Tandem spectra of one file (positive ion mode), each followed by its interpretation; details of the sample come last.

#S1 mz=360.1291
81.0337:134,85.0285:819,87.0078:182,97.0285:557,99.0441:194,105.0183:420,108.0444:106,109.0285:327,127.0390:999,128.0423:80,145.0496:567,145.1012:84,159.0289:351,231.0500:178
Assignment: Likely O=C(O)CC(=O)OCC1OC(Oc2ccccc2)C(O)C(O)C1O or a close isomer (C15H18O9, [M+NH4]+). Retention 132 s.
Chance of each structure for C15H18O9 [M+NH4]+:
- O=C(O)CC(=O)OCC1OC(Oc2ccccc2)C(O)C(O)C1O, p=0.72
- other, p=0.28
Assigned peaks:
- m/z 231.0500 C9H11O7+ loss of C6H11NO2
- m/z 159.0289 C6H7O5+
- m/z 145.1012 C11H13+
- m/z 145.0496 C6H9O4+
- m/z 127.0390 C6H7O3+
- m/z 109.0285 C6H5O2+
- m/z 105.0183 C3H5O4+
- m/z 99.0441 C5H7O2+
- m/z 97.0285 C5H5O2+
- m/z 87.0078 C3H3O3+
- m/z 85.0285 C4H5O2+
- m/z 81.0337 C5H5O+

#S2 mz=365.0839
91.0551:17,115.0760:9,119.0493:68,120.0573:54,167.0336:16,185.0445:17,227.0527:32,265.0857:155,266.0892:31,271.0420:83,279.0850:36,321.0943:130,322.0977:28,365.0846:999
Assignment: Composition C15H18NaO9+; not identified further. Retention 132 s.
Assigned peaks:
- m/z 365.0846 C15H18NaO9+ precursor
- m/z 321.0943 C14H18NaO7+ loss of CO2
- m/z 279.0850 C12H16NaO6+ loss of C3H2O3
- m/z 271.0420 C9H12NaO8+ loss of C6H6O
- m/z 227.0527 C8H12NaO6+ loss of C7H6O3
- m/z 185.0445 C8H9O5+ loss of C7H9NaO4
- m/z 167.0336 C8H7O4+ loss of C7H11NaO5
- m/z 120.0573 C8H8O+•
- m/z 119.0493 C8H7O+
- m/z 115.0760 C6H11O2+
- m/z 91.0551 C7H7+

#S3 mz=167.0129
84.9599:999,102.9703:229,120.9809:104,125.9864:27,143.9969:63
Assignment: Probably not a sample metabolite as such: calcium adduct ion, CaC5H7N2O2+. Retention 134 s.

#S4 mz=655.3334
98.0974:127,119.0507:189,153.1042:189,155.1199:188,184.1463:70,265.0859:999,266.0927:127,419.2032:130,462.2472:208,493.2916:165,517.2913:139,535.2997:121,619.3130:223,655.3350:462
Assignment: Neutral losses: 2 H2O to 619.3130. By mass alone: 98.0974 C6H12N+. Retention 135 s.

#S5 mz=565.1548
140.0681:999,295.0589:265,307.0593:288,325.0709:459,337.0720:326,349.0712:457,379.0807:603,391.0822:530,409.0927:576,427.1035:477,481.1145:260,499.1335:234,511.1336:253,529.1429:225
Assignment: Composition C26H29O14+; not identified further. Some main peaks are unassigned, so the spectrum may be mixed. Retention 135 s.

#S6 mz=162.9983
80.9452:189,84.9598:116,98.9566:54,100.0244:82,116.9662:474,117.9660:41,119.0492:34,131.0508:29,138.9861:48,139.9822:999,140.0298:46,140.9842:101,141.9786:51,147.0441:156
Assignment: Likely inorganic or metal-containing ion. Retention 136 s.

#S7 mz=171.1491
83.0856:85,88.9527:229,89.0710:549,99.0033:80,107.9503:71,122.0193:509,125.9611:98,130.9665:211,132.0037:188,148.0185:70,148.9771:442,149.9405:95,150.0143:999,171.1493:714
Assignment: Ion formula probably C9H19N2O+. This ion alone may not settle the call. Some main peaks are unassigned, so the spectrum may be mixed. Retention 136 s.

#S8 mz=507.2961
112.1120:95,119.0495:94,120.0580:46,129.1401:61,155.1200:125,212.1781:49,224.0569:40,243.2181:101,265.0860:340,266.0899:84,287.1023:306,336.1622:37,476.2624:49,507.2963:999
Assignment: By mass alone: 112.1120 C7H14N+. Retention 136 s.

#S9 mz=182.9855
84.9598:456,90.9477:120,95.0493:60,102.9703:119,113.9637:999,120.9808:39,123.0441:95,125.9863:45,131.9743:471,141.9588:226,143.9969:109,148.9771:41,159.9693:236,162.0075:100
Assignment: Likely inorganic or metal-containing ion. Retention 137 s.

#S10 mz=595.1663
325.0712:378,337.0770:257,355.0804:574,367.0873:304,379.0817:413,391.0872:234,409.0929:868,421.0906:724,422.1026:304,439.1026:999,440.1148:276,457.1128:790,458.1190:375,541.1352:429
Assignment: Composition C27H31O15+; not identified further. Retention 137 s.
Assigned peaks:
- m/z 541.1352 C27H25O12+ loss of 3 H2O
- m/z 457.1128 C23H21O10+ loss of C4H10O5
- m/z 440.1148 C16H24O14+•
- m/z 391.0872 C15H19O12+
- m/z 367.0873 C13H19O12+
- m/z 355.0804 C19H15O7+
- m/z 337.0770 C12H17O11+
- m/z 325.0712 C18H13O6+

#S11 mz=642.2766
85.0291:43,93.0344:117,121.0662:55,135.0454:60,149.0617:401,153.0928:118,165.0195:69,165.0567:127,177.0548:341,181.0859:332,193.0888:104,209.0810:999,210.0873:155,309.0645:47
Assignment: Likely formula C30H40O14 ([M+NH4]+, ion C30H44NO14+). Retention 137 s.
Assigned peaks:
- m/z 309.0645 C7H17O13+
- m/z 209.0810 C11H13O4+
- m/z 193.0888 C14H11N+•
- m/z 181.0859 C10H13O3+
- m/z 177.0548 C10H9O3+
- m/z 165.0567 C12H7N+•
- m/z 165.0195 C8H5O4+
- m/z 93.0344 C6H5O+
- m/z 85.0291 C4H5O2+

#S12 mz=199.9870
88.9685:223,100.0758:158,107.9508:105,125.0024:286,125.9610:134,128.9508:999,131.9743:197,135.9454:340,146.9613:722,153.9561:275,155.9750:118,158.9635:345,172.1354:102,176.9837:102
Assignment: Likely inorganic or metal-containing ion. Retention 138 s.

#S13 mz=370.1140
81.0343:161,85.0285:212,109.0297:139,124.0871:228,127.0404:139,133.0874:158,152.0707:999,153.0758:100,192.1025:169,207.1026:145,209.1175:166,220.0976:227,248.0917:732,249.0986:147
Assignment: Ion formula probably C16H20NO9+. Retention 138 s.
Assigned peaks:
- m/z 249.0986 C10H17O7+ loss of C6H3NO2
- m/z 248.0917 C13H14NO4+ loss of C3H6O5
- m/z 220.0976 C12H14NO3+ loss of C4H6O6
- m/z 209.1175 C12H17O3+ loss of C4H3NO6
- m/z 207.1026 C12H15O3+ loss of C4H5NO6
- m/z 192.1025 C11H14NO2+ loss of C5H6O7
- m/z 152.0707 C8H10NO2+
- m/z 85.0285 C4H5O2+
- m/z 81.0343 C5H5O+

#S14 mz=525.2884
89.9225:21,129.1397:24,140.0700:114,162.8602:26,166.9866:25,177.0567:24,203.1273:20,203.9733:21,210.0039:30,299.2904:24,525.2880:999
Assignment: Composition C22H46NaO12+; not identified further. This ion alone may not settle the call. Retention 139 s.

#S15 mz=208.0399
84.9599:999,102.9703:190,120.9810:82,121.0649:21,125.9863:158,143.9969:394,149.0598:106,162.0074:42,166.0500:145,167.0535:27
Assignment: Probably not a sample metabolite as such: calcium adduct ion, CaC7H10N3O2+. Retention 139 s.

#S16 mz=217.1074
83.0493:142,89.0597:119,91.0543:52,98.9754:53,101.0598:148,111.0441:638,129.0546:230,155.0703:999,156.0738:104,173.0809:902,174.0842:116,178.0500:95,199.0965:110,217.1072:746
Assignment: [M+H]+ of C10H16O5; best candidate, uncertain: Lactone G (AA-DEG), O=C1CCCCC(=O)OCCOCCO1. Retention 140 s.
Chance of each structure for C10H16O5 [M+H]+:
- Lactone G (AA-DEG), O=C1CCCCC(=O)OCCOCCO1, p=0.62
- other, p=0.38
Assigned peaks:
- m/z 217.1072 C10H17O5+ precursor
- m/z 199.0965 C10H15O4+ loss of H2O
- m/z 173.0809 C8H13O4+ loss of C2H4O
- m/z 155.0703 C8H11O3+ loss of C2H6O2
- m/z 129.0546 C6H9O3+ loss of C4H8O2
- m/z 111.0441 C6H7O2+ loss of C4H10O3
- m/z 101.0598 C5H9O2+ loss of C5H8O3
- m/z 91.0543 C7H7+ loss of C3H10O5
- m/z 89.0597 C4H9O2+ loss of C6H8O3
- m/z 83.0493 C5H7O+ loss of C5H10O4

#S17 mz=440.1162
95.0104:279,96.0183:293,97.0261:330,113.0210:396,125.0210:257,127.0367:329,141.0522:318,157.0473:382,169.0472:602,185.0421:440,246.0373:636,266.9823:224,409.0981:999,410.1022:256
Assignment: Likely formula C17H23NO11 ([M+Na]+, ion C17H23NNaO11+). Retention 141 s.
Chance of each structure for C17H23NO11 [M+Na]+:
- HDM2BOA-glucoside, COc1ccc2c(c1OC)OC(OC1OC(CO)C(O)C(O)C1O)C(=O)N2OC, p=0.44
- other, p=0.56
Assigned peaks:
- m/z 409.0981 C16H20NNaO10+•
- m/z 246.0373 C10H9NNaO5+ loss of C7H14O6
- m/z 185.0421 C6H10NaO5+
- m/z 169.0472 C6H10NaO4+
- m/z 157.0473 C5H10NaO4+
- m/z 141.0522 C5H10NaO3+
- m/z 127.0367 C4H8NaO3+
- m/z 125.0210 C4H6NaO3+
- m/z 113.0210 C3H6NaO3+
- m/z 97.0261 C3H6NaO2+
- m/z 95.0104 C3H4NaO2+

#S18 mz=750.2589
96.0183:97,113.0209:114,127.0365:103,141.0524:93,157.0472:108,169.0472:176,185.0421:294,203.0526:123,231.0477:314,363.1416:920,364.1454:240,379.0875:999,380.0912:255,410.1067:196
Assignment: By mass alone: 96.0183 C3H2N3O+. Candidate ion formulas, none certain: C33H45NNaO17+ (score 0.18, explains 100%). Retention 142 s.

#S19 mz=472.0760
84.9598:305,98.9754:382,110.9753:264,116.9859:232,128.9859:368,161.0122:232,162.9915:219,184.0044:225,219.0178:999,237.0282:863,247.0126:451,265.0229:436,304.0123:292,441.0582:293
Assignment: Likely metal adduct ion. Retention 142 s.

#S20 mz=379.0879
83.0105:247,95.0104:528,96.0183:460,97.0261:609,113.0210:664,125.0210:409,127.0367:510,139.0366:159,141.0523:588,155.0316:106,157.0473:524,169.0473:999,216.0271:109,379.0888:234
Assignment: By mass alone: 96.0183 C3H2N3O+. Retention 143 s.

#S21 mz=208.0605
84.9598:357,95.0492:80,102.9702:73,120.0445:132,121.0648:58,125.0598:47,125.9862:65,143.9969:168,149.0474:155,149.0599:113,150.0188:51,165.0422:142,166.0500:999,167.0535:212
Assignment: Ion formula probably C10H10NO4+. This scan alone may not settle the call. Retention 144 s.
Assigned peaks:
- m/z 166.0500 C8H8NO3+ loss of C2H2O
- m/z 165.0422 C8H7NO3+•
- m/z 150.0188 C7H4NO3+ loss of C3H6O
- m/z 149.0599 C9H9O2+ loss of CHNO2
- m/z 149.0474 C8H7NO2+•
- m/z 125.0598 C7H9O2+ loss of C3HNO2
- m/z 121.0648 C8H9O+ loss of C2HNO3
- m/z 120.0445 C7H6NO+ loss of C3H4O3
- m/z 95.0492 C6H7O+ loss of C4H3NO3

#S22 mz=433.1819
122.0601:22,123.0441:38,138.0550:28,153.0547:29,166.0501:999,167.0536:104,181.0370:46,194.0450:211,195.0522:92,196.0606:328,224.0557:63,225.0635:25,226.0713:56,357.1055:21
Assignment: Likely formula C18H25NO10 ([M+NH4]+, ion C18H29N2O10+). Retention 144 s.
Assigned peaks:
- m/z 226.0713 C10H12NO5+
- m/z 224.0557 C10H10NO5+
- m/z 196.0606 C9H10NO4+
- m/z 194.0450 C9H8NO4+
- m/z 166.0501 C8H8NO3+

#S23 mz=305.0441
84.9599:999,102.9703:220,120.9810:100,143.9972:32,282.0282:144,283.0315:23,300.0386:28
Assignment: Likely inorganic or metal-containing ion. Retention 144 s.

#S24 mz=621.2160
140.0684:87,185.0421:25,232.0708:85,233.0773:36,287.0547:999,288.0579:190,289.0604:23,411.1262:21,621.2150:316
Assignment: Likely formula C28H38O14 ([M+Na]+, ion C28H38NaO14+). Retention 145 s.
Chance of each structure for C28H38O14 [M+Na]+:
- COc1cc(C(O)C(COC2OC(CO)C(O)C(O)C2O)Oc2c(OC)cc(CC=CO)cc2OC)cc(OC)c1O, p=0.10
- COc1cc(C(OC2OC(CO)C(O)C(O)C2O)C(CO)Oc2c(OC)cc(C=CCO)cc2OC)cc(OC)c1O, p=0.09
- COc1cc(C=CCO)cc(OC)c1OC(CO)C(O)c1cc(OC)c(OC2OC(CO)C(O)C(O)C2O)c(OC)c1, p=0.04
- other, p=0.77

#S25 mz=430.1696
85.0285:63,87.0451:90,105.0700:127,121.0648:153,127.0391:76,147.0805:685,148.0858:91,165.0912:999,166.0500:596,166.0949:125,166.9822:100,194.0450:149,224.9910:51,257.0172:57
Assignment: Ion formula probably C19H28NO10+. This scan alone may not settle the call. Retention 145 s.
Assigned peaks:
- m/z 194.0450 C9H8NO4+
- m/z 166.9822 C3H3O8+
- m/z 166.0500 C8H8NO3+
- m/z 165.0912 C10H13O2+
- m/z 147.0805 C10H11O+
- m/z 127.0391 C6H7O3+
- m/z 121.0648 C8H9O+
- m/z 105.0700 C8H9+
- m/z 87.0451 C4H7O2+
- m/z 85.0285 C4H5O2+

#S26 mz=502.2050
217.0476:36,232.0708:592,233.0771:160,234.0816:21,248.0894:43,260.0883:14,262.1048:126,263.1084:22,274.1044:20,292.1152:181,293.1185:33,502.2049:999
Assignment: Likely formula C24H33NO9 ([M+Na]+, ion C24H33NNaO9+). Retention 145 s.
Chance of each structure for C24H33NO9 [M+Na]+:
- COc1cc(C(NCCO)C(CO)Oc2c(OC)cc(C=CCO)cc2OC)cc(OC)c1O (in silico), p=0.20
- other, p=0.80
Assigned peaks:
- m/z 502.2049 C24H33NNaO9+ precursor
- m/z 292.1152 C13H19NNaO5+
- m/z 262.1048 C12H17NNaO4+
- m/z 248.0894 C11H15NNaO4+
- m/z 232.0708 C11H13NaO4+•
- m/z 217.0476 C10H10NaO4+

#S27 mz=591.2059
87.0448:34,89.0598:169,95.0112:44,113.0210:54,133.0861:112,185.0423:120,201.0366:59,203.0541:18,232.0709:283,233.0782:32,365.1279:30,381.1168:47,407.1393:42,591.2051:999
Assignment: Likely formula C27H36O13 ([M+Na]+, ion C27H36NaO13+). Retention 146 s.
Chance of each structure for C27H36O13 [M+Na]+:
- Citrusin B, COc1cc(C(O)C(CO)Oc2c(OC)cc(C=CCO)cc2OC)ccc1OC1OC(CO)C(O)C(O)C1O, p=0.06
- COc1cc(C(O)C(COC2OC(CO)C(O)C(O)C2O)Oc2c(OC)cc(C=CCO)cc2OC)ccc1O, p=0.05
- Guaiacylglycerol beta-sinapyl ether 7-O-glucoside, COc1cc(C(OC2OC(CO)C(O)C(O)C2O)C(CO)Oc2c(OC)cc(C=CCO)cc2OC)ccc1O, p=0.05
- other, p=0.84
Assigned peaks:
- m/z 591.2051 C27H36NaO13+ precursor
- m/z 365.1279 C11H25O13+
- m/z 233.0782 C11H14NaO4+
- m/z 232.0709 C11H13NaO4+•
- m/z 201.0366 C6H10NaO6+
- m/z 185.0423 C6H10NaO5+
- m/z 133.0861 C6H13O3+
- m/z 113.0210 C3H6NaO3+
- m/z 95.0112 C3H4NaO2+
- m/z 89.0598 C4H9O2+
- m/z 87.0448 C4H7O2+

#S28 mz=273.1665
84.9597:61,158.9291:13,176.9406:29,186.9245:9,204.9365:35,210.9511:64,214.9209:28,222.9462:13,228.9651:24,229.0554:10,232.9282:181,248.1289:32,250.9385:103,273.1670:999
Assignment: Likely inorganic or metal-containing ion. Retention 146 s.

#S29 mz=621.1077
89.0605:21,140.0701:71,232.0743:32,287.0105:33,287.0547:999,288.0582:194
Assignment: Likely formula C27H25O17 ([M]+, ion C27H25O17+). Class: Flavonoids. Retention 146 s.
Chance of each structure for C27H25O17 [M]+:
- Cyanidin 3-(3'',6''-dimalonylglucoside), O=C(O)CC(=O)OCC1OC(Oc2cc3c(O)cc(O)cc3[o+]c2-c2ccc(O)c(O)c2)C(O)C(OC(=O)CC(=O)O)C1O, p=0.09
- O=C(O)CC(=O)OC1OC(CO)C(Oc2cc3c(O)cc(O)cc3[o+]c2-c2ccc(O)c(O)c2)C(O)C1OC(=O)CC(=O)O, p=0.07
- other, p=0.84
Assigned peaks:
- m/z 287.0547 C15H11O6+

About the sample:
Source: Zea mays
Mass spectrometer: Q-Exactive
Study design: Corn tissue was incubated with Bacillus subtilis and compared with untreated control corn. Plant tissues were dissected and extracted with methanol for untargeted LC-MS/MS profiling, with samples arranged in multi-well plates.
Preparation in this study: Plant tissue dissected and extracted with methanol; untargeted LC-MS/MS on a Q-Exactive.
Treatment: untreated control
Material: corn plant tissue
Extract: methanol
Study: Corn-Bacillus Interaction V
Keywords: Metabolomics, LC-MS/MS, Corn, Plant Microbe interaction
MassIVE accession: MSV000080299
